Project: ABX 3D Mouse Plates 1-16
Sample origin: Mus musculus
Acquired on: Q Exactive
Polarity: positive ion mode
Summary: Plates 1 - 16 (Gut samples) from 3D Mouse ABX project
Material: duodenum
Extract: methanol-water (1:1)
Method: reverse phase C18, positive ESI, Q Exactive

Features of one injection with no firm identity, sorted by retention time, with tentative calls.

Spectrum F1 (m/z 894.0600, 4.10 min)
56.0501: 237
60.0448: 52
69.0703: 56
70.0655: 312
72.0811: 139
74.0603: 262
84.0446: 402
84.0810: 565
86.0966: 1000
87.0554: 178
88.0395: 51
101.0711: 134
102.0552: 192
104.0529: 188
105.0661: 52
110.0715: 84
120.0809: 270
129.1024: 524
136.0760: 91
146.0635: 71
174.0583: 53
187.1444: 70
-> By mass alone: 136.0760 C8H10NO+, 129.1024 C6H13N2O+, 120.0809 C8H10N+, 105.0661 C3H9N2O2+, 102.0552 C4H8NO2+, 101.0711 C4H9N2O+, 88.0395 C3H6NO2+, 87.0554 C3H7N2O+, 86.0966 C5H12N+, 84.0810 C5H10N+, 84.0446 C4H6NO+, 74.0603 C3H8NO+, 72.0811 C4H10N+, 70.0655 C4H8N+, 69.0703 C5H9+, 60.0448 C2H6NO+, 56.0501 C3H6N+. Often a marker: 120.0809 (phenylalanine immonium), 86.0966 (leucine or isoleucine immonium), 84.0810 (lysine or pipecolate immonium); isomers are possible. Formula: undetermined. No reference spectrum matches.

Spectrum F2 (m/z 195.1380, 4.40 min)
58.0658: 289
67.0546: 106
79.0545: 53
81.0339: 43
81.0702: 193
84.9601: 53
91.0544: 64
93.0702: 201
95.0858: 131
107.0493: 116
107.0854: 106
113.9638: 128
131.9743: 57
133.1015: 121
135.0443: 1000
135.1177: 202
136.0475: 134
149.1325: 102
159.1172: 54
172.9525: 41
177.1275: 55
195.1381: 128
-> The ion is C12H19O2+.

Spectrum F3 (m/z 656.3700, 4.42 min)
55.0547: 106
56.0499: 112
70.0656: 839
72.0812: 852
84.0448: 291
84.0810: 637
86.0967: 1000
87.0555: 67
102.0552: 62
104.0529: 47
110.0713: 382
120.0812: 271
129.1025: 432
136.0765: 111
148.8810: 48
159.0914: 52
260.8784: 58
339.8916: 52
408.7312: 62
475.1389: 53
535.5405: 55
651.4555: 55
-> By mass alone: 159.0914 C10H11N2+, 136.0765 C8H10NO+, 129.1025 C6H13N2O+, 120.0812 C8H10N+, 110.0713 C5H8N3+, 102.0552 C4H8NO2+, 87.0555 C3H7N2O+, 86.0967 C5H12N+, 84.0810 C5H10N+, 84.0448 C4H6NO+, 72.0812 C4H10N+, 70.0656 C4H8N+, 56.0499 C3H6N+, 55.0547 C4H7+. Often a marker: 120.0812 (phenylalanine immonium), 110.0713 (histidine immonium), 86.0967 (leucine or isoleucine immonium); isomers are possible. Formula: undetermined. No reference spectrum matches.

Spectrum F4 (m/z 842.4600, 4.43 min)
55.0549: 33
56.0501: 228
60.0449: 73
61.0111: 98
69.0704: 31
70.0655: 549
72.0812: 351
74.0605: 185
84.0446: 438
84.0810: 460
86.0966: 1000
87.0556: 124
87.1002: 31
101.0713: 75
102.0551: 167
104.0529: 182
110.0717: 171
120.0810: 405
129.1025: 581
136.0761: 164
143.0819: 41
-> By mass alone: 136.0761 C8H10NO+, 129.1025 C6H13N2O+, 120.0810 C8H10N+, 102.0551 C4H8NO2+, 101.0713 C4H9N2O+, 87.0556 C3H7N2O+, 86.0966 C5H12N+, 84.0810 C5H10N+, 84.0446 C4H6NO+, 74.0605 C3H8NO+, 72.0812 C4H10N+, 70.0655 C4H8N+, 60.0449 C2H6NO+, 56.0501 C3H6N+. Often a marker: 136.0761 (tyrosine immonium), 120.0810 (phenylalanine immonium), 86.0966 (leucine or isoleucine immonium); isomers are possible. Formula: undetermined. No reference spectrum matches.

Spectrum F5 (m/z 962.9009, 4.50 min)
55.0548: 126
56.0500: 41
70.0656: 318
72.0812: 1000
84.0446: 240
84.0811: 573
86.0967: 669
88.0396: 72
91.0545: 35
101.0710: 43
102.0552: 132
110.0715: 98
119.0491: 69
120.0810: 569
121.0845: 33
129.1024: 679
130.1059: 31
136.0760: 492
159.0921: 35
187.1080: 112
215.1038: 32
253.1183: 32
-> By mass alone: 136.0760 C8H10NO+, 129.1024 C6H13N2O+, 120.0810 C8H10N+, 102.0552 C4H8NO2+, 88.0396 C3H6NO2+, 86.0967 C5H12N+, 84.0811 C5H10N+, 84.0446 C4H6NO+, 72.0812 C4H10N+, 70.0656 C4H8N+, 55.0548 C4H7+. Often a marker: 136.0760 (tyrosine immonium), 120.0810 (phenylalanine immonium), 86.0967 (leucine or isoleucine immonium); isomers are possible. Formula: undetermined. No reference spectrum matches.

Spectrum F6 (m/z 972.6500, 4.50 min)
55.0547: 82 [C4H7+]
60.0447: 65 [C2H6NO+]
70.0655: 736 [C4H8N+]
72.0811: 1000 [C4H10N+]
74.0602: 66 [C3H8NO+]
84.0447: 343 [C4H6NO+]
84.0810: 713 [C5H10N+]
86.0966: 816 [C5H12N+]
101.0713: 57 [C4H9N2O+]
102.0550: 193 [C4H8NO2+]
104.0533: 57
110.0715: 84 [C5H8N3+]
120.0810: 645 [C8H10N+]
129.1024: 884 [C6H13N2O+]
136.0760: 472 [C8H10NO+]
159.0919: 79 [C10H11N2+]
186.0769: 58 [C8H12NO4+]
187.1080: 81 [C8H15N2O3+]
368.9788: 57
398.2035: 57 [C16H32NO10+]
429.8368: 56
481.4619: 56 [C31H61O3+]
-> Best ion formula, uncertain: C54H90N3O12+. This ion alone may not settle the call.

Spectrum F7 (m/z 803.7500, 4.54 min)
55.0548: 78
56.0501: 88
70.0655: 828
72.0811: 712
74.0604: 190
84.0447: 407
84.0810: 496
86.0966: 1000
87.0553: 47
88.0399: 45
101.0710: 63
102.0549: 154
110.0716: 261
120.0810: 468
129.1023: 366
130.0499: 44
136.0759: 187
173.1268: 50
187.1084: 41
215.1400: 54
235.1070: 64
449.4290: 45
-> By mass alone: 136.0759 C8H10NO+, 120.0810 C8H10N+, 102.0549 C4H8NO2+, 101.0710 C4H9N2O+, 86.0966 C5H12N+, 84.0810 C5H10N+, 84.0447 C4H6NO+, 74.0604 C3H8NO+, 72.0811 C4H10N+, 70.0655 C4H8N+, 56.0501 C3H6N+, 55.0548 C4H7+. Often a marker: 136.0759 (tyrosine immonium), 120.0810 (phenylalanine immonium), 86.0966 (leucine or isoleucine immonium); isomers are possible. Formula: undetermined. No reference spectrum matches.

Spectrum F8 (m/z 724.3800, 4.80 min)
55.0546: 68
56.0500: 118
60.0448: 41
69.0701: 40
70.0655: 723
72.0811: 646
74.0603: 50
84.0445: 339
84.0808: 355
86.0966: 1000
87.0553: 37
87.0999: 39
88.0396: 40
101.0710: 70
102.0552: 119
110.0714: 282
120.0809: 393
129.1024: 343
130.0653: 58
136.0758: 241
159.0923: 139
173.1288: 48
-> By mass alone: 159.0923 C10H11N2+, 130.0653 C9H8N+, 129.1024 C6H13N2O+, 120.0809 C8H10N+, 110.0714 C5H8N3+, 102.0552 C4H8NO2+, 101.0710 C4H9N2O+, 86.0966 C5H12N+, 84.0808 C5H10N+, 84.0445 C4H6NO+, 72.0811 C4H10N+, 70.0655 C4H8N+, 56.0500 C3H6N+, 55.0546 C4H7+. Often a marker: 120.0809 (phenylalanine immonium), 110.0714 (histidine immonium), 86.0966 (leucine or isoleucine immonium); isomers are possible. Formula: undetermined. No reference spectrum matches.

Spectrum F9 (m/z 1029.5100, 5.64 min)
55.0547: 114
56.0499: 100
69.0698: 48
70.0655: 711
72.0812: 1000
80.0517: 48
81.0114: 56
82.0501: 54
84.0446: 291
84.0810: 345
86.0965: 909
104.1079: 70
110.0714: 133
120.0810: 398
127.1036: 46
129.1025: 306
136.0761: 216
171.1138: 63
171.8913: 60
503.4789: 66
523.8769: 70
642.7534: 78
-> By mass alone: 136.0761 C8H10NO+, 129.1025 C6H13N2O+, 120.0810 C8H10N+, 110.0714 C5H8N3+, 104.1079 C5H14NO+, 86.0965 C5H12N+, 84.0810 C5H10N+, 84.0446 C4H6NO+, 72.0812 C4H10N+, 70.0655 C4H8N+, 56.0499 C3H6N+, 55.0547 C4H7+. Often a marker: 136.0761 (tyrosine immonium), 120.0810 (phenylalanine immonium), 86.0965 (leucine or isoleucine immonium); isomers are possible. Formula: undetermined. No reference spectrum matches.

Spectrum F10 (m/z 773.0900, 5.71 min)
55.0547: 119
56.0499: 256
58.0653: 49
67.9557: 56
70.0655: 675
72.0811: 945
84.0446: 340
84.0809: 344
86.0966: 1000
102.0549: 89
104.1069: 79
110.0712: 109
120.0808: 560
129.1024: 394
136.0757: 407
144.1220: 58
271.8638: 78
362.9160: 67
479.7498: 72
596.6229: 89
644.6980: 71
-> By mass alone: 129.1024 C6H13N2O+, 120.0808 C8H10N+, 110.0712 C5H8N3+, 104.1069 C5H14NO+, 102.0549 C4H8NO2+, 86.0966 C5H12N+, 84.0809 C5H10N+, 84.0446 C4H6NO+, 72.0811 C4H10N+, 70.0655 C4H8N+, 56.0499 C3H6N+, 55.0547 C4H7+. Often a marker: 120.0808 (phenylalanine immonium), 86.0966 (leucine or isoleucine immonium), 84.0809 (lysine or pipecolate immonium); isomers are possible. Formula: undetermined. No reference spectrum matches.

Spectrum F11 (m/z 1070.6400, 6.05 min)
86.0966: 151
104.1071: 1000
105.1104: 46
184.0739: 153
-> By mass alone: 104.1071 C5H14NO+, 86.0966 C5H12N+. Often a marker: 104.1071 (choline); isomers are possible. Formula: undetermined. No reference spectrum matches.

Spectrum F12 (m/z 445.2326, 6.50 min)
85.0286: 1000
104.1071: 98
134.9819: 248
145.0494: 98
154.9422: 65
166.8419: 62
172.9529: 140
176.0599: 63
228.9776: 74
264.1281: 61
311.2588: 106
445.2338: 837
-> By mass alone: 104.1071 C5H14NO+, 85.0286 C4H5O2+. Formula: undetermined. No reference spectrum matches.
